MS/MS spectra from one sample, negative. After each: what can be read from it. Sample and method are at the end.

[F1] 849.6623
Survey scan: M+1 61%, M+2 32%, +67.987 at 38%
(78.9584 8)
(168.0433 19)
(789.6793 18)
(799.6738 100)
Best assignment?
Ion formula probably C47H95ClN2O6P-. It comes off at 826 s. Energy setting: 25.

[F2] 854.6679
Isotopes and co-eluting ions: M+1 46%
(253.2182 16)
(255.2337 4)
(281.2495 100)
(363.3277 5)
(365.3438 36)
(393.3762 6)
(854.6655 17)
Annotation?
Likely formula C49H94NO8P ([M-H]-, ion C49H93NO8P-). Class: Glycerophospholipids. It comes off at 831 s. Energy setting: 25.
Peak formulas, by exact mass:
253.2182 = C16H29O2-
255.2337 = C16H31O2-
281.2495 = C18H33O2-
363.3277 = C24H43O2-
365.3438 = C24H45O2-
393.3762 = C26H49O2-
854.6655 = C49H93NO8P- precursor
Candidates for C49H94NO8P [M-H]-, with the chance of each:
CCCCCCCCC=CCCCCCCCCCCCCCC(=O)OCC(COP(=O)(O)OCCN(C)C)OC(=O)CCCCCCCC=CCCCCCCCC, p=8%
CCCCCCC=CCCCCCCCCCC(=O)OCC(COP(=O)(O)OCCN(C)C)OC(=O)CCCCCCCCCCCCCC=CCCCCCCCC, p=7%
not listed, p=85%

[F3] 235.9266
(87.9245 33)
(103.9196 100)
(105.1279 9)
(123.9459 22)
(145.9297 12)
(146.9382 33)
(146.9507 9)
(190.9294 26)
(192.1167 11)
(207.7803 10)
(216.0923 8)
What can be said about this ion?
Reads as inorganic or metal-containing ion. It comes off at 828 s. Energy setting: 25.

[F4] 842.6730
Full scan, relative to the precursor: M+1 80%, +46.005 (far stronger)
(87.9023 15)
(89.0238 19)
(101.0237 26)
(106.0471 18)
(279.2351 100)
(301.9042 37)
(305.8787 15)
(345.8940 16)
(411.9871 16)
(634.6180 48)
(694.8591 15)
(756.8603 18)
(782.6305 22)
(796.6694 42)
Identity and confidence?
Ion formula C48H92NO10-; adduct and structure open. A better scan would help confirm this. It comes off at 830 s. Energy setting: 25.

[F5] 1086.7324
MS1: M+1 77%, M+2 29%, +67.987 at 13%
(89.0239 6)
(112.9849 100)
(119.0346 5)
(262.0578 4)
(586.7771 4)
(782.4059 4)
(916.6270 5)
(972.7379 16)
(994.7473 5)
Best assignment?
Ion formula C56H105NNaO17-; adduct and structure open. This ion alone may not settle the call. It comes off at 829 s. Energy setting: 25.

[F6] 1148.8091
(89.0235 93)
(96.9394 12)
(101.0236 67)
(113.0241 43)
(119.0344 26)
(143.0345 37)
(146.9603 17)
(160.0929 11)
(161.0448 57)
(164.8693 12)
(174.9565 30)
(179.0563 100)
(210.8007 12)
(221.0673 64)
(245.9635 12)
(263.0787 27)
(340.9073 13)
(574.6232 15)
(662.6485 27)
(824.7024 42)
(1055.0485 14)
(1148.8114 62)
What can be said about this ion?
Likely formula C61H115NO18 ([M-H]-, ion C61H114NO18-). Class: Sphingolipids. This ion alone may not settle the call. The spectrum may be mixed. It comes off at 828 s. Energy setting: 25.
Peak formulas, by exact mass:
113.0241 = C5H5O3-
119.0344 = C4H7O4-
143.0345 = C6H7O4-
179.0563 = C6H11O6-
221.0673 = C8H13O7-
263.0787 = C10H15O8-
662.6485 = C43H84NO3-
824.7024 = C49H94NO8-
1148.8114 = C61H114NO18- precursor

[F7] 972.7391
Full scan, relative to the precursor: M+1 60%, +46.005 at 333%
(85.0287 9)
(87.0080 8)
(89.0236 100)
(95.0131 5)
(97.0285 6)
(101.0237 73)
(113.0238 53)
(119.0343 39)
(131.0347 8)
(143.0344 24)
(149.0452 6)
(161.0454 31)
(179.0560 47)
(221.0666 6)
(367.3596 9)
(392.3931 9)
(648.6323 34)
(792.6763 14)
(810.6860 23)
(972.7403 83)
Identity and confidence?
Ion formula C54H102NO13-; adduct and structure open. It comes off at 829 s. Energy setting: 25.

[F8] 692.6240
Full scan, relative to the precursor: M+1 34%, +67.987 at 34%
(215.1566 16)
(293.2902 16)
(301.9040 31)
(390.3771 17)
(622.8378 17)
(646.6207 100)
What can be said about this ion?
Ion formula C43H82NO5-; adduct and structure open. A better scan would help confirm this. It comes off at 830 s. Energy setting: 25.

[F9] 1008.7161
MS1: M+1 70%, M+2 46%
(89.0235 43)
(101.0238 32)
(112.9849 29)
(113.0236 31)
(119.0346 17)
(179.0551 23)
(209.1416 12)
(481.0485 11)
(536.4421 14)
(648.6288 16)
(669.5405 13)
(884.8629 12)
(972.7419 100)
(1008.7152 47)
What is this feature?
Likely formula C54H103NO13 ([M+Cl]-, ion C54H103ClNO13-). It comes off at 827 s. Energy setting: 25.

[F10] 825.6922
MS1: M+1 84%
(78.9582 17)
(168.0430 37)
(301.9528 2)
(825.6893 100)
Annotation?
Ion formula probably C48H94N2O6P-. A better scan would help confirm this. It comes off at 829 s. Energy setting: 25.
Peak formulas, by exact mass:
168.0430 = C4H11NO4P-
825.6893 = C48H94N2O6P- precursor

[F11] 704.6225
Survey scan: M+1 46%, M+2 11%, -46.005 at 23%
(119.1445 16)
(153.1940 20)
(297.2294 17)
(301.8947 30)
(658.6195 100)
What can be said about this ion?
Ion formula probably C44H82NO5-. It comes off at 825 s. Energy setting: 25.

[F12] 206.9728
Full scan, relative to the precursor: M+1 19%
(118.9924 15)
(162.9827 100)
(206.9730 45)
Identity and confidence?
Reads as inorganic or metal-containing ion. It comes off at 826 s. Energy setting: 25.

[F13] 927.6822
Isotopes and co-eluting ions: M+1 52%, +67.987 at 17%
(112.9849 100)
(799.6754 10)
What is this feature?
Ion formula C49H97N2NaO10P-; adduct and structure open. This ion alone may not settle the call. It comes off at 825 s. Energy setting: 25.

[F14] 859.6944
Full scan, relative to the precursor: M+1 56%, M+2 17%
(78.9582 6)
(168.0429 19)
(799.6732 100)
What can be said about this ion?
Likely formula C47H95N2O6P ([M+HCOO]-, ion C48H96N2O8P-). It comes off at 826 s. Energy setting: 25.
Peak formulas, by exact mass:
168.0429 = C4H11NO4P-
799.6732 = C46H92N2O6P- loss of C2H4O2

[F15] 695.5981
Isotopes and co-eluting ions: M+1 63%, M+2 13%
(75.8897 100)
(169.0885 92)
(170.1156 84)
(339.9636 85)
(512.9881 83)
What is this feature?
Reads as inorganic or metal-containing ion. It comes off at 826 s. Energy setting: 25.

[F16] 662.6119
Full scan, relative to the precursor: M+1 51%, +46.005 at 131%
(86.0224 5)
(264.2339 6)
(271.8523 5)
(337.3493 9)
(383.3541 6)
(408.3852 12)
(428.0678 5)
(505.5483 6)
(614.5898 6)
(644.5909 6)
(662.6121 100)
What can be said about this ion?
Likely the lipid Cer 42:2;O3 (C42H81NO4, [M-H]-). It comes off at 827 s. Energy setting: 25.
Peak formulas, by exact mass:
264.2339 = C17H30NO-
337.3493 = C23H45O-
383.3541 = C24H47O3-
408.3852 = C26H50NO2-
614.5898 = C41H76NO2- loss of CH4O2
662.6121 = C42H80NO4- precursor

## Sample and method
Organism: Homo sapiens
Instrument: ABI Sciex 6600 TripleTOF
Preparation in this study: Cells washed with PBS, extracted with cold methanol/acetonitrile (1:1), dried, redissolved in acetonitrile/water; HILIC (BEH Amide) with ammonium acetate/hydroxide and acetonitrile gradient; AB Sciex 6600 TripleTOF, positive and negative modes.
Genotype: wild type
Strain: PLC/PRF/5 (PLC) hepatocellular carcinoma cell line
Material: Cultured cells
Sample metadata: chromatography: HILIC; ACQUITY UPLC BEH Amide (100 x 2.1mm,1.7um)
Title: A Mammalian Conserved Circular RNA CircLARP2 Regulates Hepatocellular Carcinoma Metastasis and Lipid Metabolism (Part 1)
